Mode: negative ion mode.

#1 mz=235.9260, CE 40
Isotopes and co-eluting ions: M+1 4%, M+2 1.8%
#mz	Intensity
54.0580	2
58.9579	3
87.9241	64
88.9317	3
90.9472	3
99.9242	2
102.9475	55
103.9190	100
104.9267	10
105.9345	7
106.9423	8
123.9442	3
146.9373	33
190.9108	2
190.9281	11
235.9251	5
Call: Likely inorganic or metal-containing ion. Estimated probability 0.80. Eluted at 118 s.

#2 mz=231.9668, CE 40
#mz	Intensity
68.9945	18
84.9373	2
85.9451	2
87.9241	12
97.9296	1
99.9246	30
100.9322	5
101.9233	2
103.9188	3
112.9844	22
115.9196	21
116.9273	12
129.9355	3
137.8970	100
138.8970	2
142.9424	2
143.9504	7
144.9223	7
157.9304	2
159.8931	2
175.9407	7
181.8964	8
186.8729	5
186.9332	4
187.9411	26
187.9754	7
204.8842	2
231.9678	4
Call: Likely inorganic or metal-containing ion. Estimated probability 0.80. The spectrum may be mixed. Eluted at 118 s.

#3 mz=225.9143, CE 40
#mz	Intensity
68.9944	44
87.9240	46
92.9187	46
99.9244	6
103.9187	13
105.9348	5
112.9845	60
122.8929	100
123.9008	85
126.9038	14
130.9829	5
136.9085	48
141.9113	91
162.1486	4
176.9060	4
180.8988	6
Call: Likely inorganic or metal-containing ion. Estimated probability 0.80. The spectrum may be mixed. Eluted at 118 s.

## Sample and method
Organism: Edwardsiella tarda
Instrument: Agilent 6470A
Sample: strain: ATCC 15947; treatment: exogenous L-arginine; material: Bacterial cells; medium: M9 minimal medium; time: 5 h; chromatography: Normal phase; Agilent ZORBAX Eclipse Plus C18 (100 x 2.1 mm, 3.5 µm)
Study: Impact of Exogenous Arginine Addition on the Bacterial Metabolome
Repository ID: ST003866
